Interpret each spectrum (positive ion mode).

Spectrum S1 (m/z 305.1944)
above 50% of base peak: 229.142 [C12H21O4+]
15-50%: 97.102 [C7H13+]; 125.096 [C8H13O+]; 189.112 [C9H17O4+]; 290.211
4-15%: 79.054 [C6H7+]; 81.072; 83.086; 86.097; 105.072; 107.085 [C8H11+]; 119.086; 123.082; 126.099; 133.102; 135.080 [C9H11O+]; 153.093; 171.100 [C9H15O3+]; 173.089; 180.102; 190.116; 230.145; 262.215; 272.201; 303.158
below 4%: 95.049; 109.100; 185.103; 215.023; 288.192
Interpretation: C15H29O6+; most likely C15H28O6 as [M+H]+. No structure assigned. Estimated probability 0.80. tR 259 s.
Structure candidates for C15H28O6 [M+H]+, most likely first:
- 23% bis(3-hydroxypropyl) nonanedioate, O=C(CCCCCCCC(=O)OCCCO)OCCCO
- 19% bis(2-hydroxypropyl) nonanedioate, CC(O)COC(=O)CCCCCCCC(=O)OCC(C)O
- 11% 9-[2-(2-hydroxypropoxy)propoxy]-9-oxononanoic acid, CC(O)COC(C)COC(=O)CCCCCCCC(=O)O
- 4% 9-[2-(2-ethoxyethoxy)ethoxy]-9-oxononanoic acid, CCOCCOCCOC(=O)CCCCCCCC(=O)O
- 3% bis(2-methoxyethyl) nonanedioate, COCCOC(=O)CCCCCCCC(=O)OCCOC
- 40% not listed

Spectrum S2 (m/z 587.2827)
above 50% of base peak: 462.200 [C26H28N3O5+]; 463.206 [C26H29N3O5+•]
15-50%: 337.101; 360.206 [C23H26N3O+]; 390.179 [C23H24N3O3+]; 404.196 [C24H26N3O3+]; 419.218; 464.212; 585.268
4-15%: 180.104; 275.092 [C16H11N4O+]; 297.125; 299.138 [C17H19N2O3+]; 344.172; 346.189 [C22H24N3O+]; 355.261; 403.183 [C21H27N2O6+]; 405.198; 420.218; 445.196; 465.221; 558.012; 587.283 [C33H39N4O6+ precursor]
below 4%: 231.178; 261.110; 331.163; 338.108; 343.161; 345.180; 347.194; 361.207; 391.181; 418.208; 448.179; 450.200; 466.227
Interpretation: C33H39N4O6+; most likely C33H38N4O6 as [M+H]+. No structure assigned. Class: Tetrapyrroles and derivatives. Estimated probability 0.90. tR 286 s.
Structure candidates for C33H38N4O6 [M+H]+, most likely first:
- 12% C=CC1=C(C)C(=O)NC1=CC1=NC(=Cc2[nH]c(CC3NC(=O)C(CC)=C3C)c(C)c2CCC(=O)O)C(CCC(=O)O)=C1C (in silico)
- 88% not listed

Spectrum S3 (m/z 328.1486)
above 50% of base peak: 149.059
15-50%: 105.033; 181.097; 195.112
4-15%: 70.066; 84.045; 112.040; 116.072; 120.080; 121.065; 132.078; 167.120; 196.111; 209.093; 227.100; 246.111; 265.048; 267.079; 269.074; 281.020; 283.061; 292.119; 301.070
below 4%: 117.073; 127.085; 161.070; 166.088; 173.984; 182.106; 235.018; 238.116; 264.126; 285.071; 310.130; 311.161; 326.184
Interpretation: Formula candidates: C14H22N3O6+ (62% of fragment height). By mass alone: 84.045 C4H6NO+. tR 36 s.

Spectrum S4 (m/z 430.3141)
above 50% of base peak: 130.049 [C5H8NO3+]; 148.059 [C5H10NO4+]
15-50%: 84.045; 102.055 [C4H8NO2+]
4-15%: 95.085 [C7H11+]; 109.101 [C8H13+]; 121.100 [C9H13+]; 135.117 [C10H15+]; 149.061; 265.250 [C18H33O+]
below 4%: 69.071; 81.072; 83.089; 93.070; 97.102; 107.085; 111.115; 125.094; 131.053; 133.099; 136.120; 147.115; 149.130; 150.069; 151.075; 163.146; 165.090; 215.021; 217.118; 233.072; 247.239; 248.244; 266.251; 373.224; 391.168; 412.301
Interpretation: Tentatively 2-(12-hydroxyoctadecanoylamino)pentanedioic acid, CCCCCCC(O)CCCCCCCCCCC(=O)NC(CCC(=O)O)C(=O)O or a related isomer (C23H43NO6, [M+H]+). Class: Carboxylic acids and derivatives. Estimated probability 0.53. tR 376 s.
Structure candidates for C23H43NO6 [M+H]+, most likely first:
- 33% 2-(12-hydroxyoctadecanoylamino)pentanedioic acid, CCCCCCC(O)CCCCCCCCCCC(=O)NC(CCC(=O)O)C(=O)O
- 6% 3-hydroxyoctadecanoyl glutamic acid, CCCCCCCCCCCCCCCC(O)CC(=O)NC(CCC(=O)O)C(=O)O (in silico)
- 61% not listed

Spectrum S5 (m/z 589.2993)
above 50% of base peak: 343.164 [C19H23N2O4+]
15-50%: 344.166
4-15%: 464.216 [C26H30N3O5+]; 465.223 [C28H33O6+]; 466.229 [C26H32N3O5+]; 589.299 [C33H41N4O6+ precursor]
below 4%: 345.170; 467.238; 468.242; 587.283
Interpretation: [M+H]+ of C33H40N4O6; best candidate, uncertain: C=CC1=C(C)C(CC2=NC(=Cc3[nH]c(CC4NC(=O)C(C)=C4CC)c(C)c3CCC(=O)O)C(CCC(=O)O)=C2C)NC1=O. Class: Tetrapyrroles and derivatives. Estimated probability 0.59. tR 250 s.
Structure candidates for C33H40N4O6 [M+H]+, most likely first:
- 59% C=CC1=C(C)C(CC2=NC(=Cc3[nH]c(CC4NC(=O)C(C)=C4CC)c(C)c3CCC(=O)O)C(CCC(=O)O)=C2C)NC1=O
- 41% not listed

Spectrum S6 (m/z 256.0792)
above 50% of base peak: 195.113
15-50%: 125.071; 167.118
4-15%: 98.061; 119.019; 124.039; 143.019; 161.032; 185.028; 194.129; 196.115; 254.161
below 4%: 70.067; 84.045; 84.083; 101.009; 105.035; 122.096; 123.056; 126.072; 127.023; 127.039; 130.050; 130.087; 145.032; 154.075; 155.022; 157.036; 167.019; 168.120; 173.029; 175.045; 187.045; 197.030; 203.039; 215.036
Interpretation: By mass alone: 125.071 C6H9N2O+. tR 19 s.

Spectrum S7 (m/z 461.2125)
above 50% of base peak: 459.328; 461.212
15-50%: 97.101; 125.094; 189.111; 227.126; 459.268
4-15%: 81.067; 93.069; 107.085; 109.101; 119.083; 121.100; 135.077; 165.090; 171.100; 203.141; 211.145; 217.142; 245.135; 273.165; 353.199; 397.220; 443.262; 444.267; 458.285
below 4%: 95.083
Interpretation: By mass alone: 121.100 C9H13+, 109.101 C8H13+, 107.085 C8H11+, 97.101 C7H13+. tR 351 s.

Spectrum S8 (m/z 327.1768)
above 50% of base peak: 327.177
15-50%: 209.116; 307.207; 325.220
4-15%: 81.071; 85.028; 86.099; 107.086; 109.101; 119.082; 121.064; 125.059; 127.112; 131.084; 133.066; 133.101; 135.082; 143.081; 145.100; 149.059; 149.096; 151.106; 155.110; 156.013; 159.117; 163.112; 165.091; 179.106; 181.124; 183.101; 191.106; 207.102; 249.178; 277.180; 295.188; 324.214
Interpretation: By mass alone: 159.117 C12H15+, 151.106 C5H15N2O3+, 145.100 C11H13+, 133.101 C10H13+, 131.084 C10H11+, 127.112 C8H15O+, 109.101 C8H13+, 107.086 C8H11+, 85.028 C4H5O2+. tR 258 s.

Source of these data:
Organism or sample type: Homo sapiens
Acquired on: maXis
Preparation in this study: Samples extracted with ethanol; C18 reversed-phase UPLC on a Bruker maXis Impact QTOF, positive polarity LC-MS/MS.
Method: C18 RP-UPLC maXis Impact positive mode
Material: feces
Clinical group: healthy late preterm infant
MassIVE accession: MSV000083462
